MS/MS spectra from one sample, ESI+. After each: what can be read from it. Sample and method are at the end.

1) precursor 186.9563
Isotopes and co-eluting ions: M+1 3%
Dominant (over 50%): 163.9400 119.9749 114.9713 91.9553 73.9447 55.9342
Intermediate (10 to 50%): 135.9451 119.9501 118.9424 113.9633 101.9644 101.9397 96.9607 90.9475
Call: Likely inorganic or metal-containing ion. RT = 2.4 min Collision energy 20.

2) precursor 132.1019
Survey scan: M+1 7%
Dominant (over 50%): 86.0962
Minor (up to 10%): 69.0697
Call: Precursor loses CH2O2 to 86.0962. Likely Leucine, CC(C)CC(N)C(=O)O or a close isomer (C6H13NO2, [M+H]+). RT = 2.4 min Collision energy 20.
Ranked candidates for C6H13NO2 [M+H]+: Leucine, CC(C)CC(N)C(=O)O: 82%; other: 18%

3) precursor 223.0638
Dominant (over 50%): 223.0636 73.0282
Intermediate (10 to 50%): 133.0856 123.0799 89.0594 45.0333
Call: Likely metal adduct ion. This scan alone may not settle the call. RT = 2.5 min Collision energy 20.

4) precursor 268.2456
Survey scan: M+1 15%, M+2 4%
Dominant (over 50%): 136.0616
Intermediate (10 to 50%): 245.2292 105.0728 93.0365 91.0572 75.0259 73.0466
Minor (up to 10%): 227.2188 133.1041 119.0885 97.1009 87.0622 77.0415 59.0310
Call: Unknown. RT = 2.6 min Collision energy 20.

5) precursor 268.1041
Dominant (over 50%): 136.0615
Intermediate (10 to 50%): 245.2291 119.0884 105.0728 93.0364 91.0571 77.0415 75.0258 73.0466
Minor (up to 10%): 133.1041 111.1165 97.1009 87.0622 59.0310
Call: Precursor loses C5H8O4 to 136.0615. Likely Adenosine, Nc1ncnc2c1ncn2C1OC(CO)C(O)C1O or a close isomer (C10H13N5O4, [M+H]+). Some main peaks are unassigned, so the spectrum may be mixed. The spectrum may be mixed. RT = 2.6 min Collision energy 20.

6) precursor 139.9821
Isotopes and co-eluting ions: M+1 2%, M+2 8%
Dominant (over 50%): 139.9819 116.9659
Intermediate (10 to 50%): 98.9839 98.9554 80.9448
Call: Likely inorganic or metal-containing ion. RT = 2.6 min Collision energy 20.

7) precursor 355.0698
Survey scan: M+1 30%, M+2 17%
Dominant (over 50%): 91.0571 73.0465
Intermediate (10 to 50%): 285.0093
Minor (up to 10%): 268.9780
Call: Likely siloxane background ion. RT = 2.7 min Collision energy 35.

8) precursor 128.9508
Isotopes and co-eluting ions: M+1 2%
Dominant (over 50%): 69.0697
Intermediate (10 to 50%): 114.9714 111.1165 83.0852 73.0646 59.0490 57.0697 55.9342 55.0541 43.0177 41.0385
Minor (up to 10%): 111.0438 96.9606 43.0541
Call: Best ion formula, uncertain: C2H3Cl2O2+. The call may need more than this one scan. Some main peaks are unassigned, so the spectrum may be mixed. RT = 2.9 min Collision energy 20.

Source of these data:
Species: Homo sapiens
MS platform: Thermo Orbitrap Fusion Lumos Tribrid
Material: CAR-T cells
Treatment: rapamycin (mTOR inhibitor)
Health: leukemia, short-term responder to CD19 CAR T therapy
Method: reversed-phase positive mode
Sample metadata: outcome: Short term responders
Project: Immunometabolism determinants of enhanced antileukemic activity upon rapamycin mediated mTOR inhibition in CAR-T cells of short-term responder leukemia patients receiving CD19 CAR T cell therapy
